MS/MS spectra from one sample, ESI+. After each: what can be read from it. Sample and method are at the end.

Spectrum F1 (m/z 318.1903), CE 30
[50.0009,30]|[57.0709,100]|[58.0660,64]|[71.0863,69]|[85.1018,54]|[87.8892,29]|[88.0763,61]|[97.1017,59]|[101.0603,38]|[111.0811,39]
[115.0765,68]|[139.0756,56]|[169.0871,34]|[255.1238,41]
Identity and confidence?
Best ion formula, uncertain: C15H28NO6+. Confidence 0.79. tR 8.0 min.

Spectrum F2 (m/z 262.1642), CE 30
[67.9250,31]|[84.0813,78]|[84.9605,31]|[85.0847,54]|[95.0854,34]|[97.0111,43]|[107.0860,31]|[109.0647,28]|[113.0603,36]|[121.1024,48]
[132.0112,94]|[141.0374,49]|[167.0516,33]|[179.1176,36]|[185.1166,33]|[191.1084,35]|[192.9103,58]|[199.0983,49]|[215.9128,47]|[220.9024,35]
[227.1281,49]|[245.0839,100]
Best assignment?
Neutral losses: H2O + NH3 to 227.1281. Best ion formula, uncertain: C12H24NO5+. A better scan would help confirm this. tR 8.1 min.

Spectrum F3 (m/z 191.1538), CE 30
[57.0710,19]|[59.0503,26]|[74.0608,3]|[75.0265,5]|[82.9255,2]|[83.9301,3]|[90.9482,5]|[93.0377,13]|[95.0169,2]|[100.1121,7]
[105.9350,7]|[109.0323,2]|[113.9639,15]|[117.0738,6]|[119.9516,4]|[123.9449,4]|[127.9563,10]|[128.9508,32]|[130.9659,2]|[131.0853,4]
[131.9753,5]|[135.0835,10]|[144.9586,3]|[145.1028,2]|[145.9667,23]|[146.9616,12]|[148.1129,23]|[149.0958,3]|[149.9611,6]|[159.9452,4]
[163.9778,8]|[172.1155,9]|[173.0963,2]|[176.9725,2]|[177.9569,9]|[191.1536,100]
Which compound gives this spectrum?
Low-mass fragments fit 148.1129 C10H14N+, 100.1121 C6H14N+. Formula: undetermined. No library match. tR 8.1 min.

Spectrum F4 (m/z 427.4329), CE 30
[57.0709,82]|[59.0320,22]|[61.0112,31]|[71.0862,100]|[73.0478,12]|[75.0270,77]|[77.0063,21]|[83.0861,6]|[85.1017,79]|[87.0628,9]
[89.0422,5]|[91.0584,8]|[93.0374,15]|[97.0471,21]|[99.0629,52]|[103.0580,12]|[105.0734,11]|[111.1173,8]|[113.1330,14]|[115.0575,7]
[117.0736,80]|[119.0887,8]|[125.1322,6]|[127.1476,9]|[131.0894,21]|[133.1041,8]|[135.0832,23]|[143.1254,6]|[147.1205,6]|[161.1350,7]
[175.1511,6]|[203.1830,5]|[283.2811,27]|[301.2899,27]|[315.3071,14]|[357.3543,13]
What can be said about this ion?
Low-mass fragments fit 113.1330 C8H17+, 111.1173 C8H15+, 85.1017 C6H13+, 83.0861 C6H11+, 71.0862 C5H11+. Formula: undetermined. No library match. tR 8.1 min.

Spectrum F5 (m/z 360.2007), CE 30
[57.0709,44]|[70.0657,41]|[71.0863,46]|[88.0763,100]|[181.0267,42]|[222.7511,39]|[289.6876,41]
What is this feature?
Best ion formula, uncertain: C17H30NO7+. Confidence 0.51. tR 8.1 min.

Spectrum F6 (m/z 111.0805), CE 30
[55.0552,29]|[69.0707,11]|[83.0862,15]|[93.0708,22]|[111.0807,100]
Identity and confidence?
Neutral losses: H2O to 93.0708, CO to 83.0862, C2H2O to 69.0707. C7H11O+; most likely C7H10O as [M+H]+. No structure assigned. Confidence 0.82. tR 8.1 min.

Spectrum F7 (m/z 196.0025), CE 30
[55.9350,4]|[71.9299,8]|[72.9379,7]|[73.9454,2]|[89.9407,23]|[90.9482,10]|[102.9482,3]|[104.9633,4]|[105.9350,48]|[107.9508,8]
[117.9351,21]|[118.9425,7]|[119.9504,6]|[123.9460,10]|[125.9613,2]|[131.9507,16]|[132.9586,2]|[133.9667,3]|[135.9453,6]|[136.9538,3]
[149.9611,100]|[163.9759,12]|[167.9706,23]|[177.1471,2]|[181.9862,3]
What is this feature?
Reads as inorganic or metal-containing ion. Confidence 0.80. tR 8.1 min.

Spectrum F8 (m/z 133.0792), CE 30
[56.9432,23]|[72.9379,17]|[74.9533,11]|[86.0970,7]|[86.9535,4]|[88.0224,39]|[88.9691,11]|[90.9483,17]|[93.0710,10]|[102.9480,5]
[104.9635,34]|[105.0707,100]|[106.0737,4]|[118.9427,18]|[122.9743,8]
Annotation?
Neutral losses: C2H7N to 88.0224. Best ion formula, uncertain: C5H13N2S+. Much of the strong signal is not assigned to this ion. tR 8.1 min.

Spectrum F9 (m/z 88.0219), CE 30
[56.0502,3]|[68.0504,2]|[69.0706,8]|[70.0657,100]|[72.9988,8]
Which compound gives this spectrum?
Formula: undetermined. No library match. tR 8.1 min.

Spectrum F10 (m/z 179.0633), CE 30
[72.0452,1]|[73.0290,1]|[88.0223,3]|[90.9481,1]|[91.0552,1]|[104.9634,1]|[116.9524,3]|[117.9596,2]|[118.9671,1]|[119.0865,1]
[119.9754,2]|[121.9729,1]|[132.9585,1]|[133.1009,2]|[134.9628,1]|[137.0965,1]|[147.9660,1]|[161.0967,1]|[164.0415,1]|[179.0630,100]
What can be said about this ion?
Reads as inorganic or metal-containing ion. A better scan would help confirm this. Confidence 0.78. tR 8.1 min.

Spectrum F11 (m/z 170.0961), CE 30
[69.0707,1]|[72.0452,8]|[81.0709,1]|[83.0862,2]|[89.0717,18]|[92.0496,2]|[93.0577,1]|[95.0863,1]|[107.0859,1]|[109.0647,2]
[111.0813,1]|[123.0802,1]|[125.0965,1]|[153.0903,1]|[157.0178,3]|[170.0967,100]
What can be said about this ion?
The ion is C12H12N+. tR 8.1 min.

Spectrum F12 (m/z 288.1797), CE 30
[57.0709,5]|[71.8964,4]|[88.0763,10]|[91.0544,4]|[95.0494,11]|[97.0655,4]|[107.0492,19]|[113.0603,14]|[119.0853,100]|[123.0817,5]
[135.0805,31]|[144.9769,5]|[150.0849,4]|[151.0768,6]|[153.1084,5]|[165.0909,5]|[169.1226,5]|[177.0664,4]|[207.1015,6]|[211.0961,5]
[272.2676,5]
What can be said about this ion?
C14H26NO5+; most likely C14H22O5 as [M+NH4]+. No structure assigned. Confidence 0.83. tR 8.1 min.

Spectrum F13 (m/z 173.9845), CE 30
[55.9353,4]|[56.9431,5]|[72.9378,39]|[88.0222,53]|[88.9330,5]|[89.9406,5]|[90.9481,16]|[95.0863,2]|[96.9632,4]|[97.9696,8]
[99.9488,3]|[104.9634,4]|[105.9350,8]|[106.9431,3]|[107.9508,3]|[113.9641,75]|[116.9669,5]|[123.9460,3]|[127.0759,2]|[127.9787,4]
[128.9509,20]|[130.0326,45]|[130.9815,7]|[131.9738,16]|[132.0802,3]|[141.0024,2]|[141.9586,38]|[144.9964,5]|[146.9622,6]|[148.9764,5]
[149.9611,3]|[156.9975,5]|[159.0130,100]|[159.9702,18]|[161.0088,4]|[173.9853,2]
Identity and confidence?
Reads as inorganic or metal-containing ion. Confidence 0.80. tR 8.1 min.

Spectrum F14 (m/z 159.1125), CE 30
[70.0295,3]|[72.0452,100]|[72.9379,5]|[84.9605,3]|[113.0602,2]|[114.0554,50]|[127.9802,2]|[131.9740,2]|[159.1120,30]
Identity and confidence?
Neutral losses: C2H7N to 114.0554. Tentatively N,N-dimethylmorpholine-4-carboxamide, CN(C)C(=O)N1CCOCC1 or a related isomer (C7H14N2O2, [M+H]+). Confidence 0.51. tR 8.1 min.
Ranked candidates for C7H14N2O2 [M+H]+: N,N-dimethylmorpholine-4-carboxamide, CN(C)C(=O)N1CCOCC1, p=0.40; not listed, p=0.60

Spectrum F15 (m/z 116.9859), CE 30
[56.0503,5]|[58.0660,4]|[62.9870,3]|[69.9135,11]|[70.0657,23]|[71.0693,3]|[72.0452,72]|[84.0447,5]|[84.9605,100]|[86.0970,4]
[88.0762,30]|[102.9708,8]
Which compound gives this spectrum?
Neutral losses: CH4O to 84.9605. Formula: undetermined. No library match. tR 8.1 min.

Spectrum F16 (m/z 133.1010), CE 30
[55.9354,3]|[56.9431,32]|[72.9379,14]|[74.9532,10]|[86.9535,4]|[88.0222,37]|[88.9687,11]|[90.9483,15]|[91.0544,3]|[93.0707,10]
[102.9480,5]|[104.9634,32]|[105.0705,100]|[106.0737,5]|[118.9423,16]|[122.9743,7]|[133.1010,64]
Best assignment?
Neutral losses: C2H4 to 105.0705. The ion is C10H13+. Much of the strong signal is not assigned to this ion. tR 8.1 min.

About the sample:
Sample origin: Homo sapiens
Instrument: Agilent 6545 QTOF
Preparation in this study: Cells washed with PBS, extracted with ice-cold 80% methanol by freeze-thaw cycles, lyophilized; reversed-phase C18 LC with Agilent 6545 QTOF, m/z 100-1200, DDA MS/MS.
Strain: MDA-MB-231
Extract: 80% methanol
Genotype: control (empty vector)
Material: breast cancer cells
Run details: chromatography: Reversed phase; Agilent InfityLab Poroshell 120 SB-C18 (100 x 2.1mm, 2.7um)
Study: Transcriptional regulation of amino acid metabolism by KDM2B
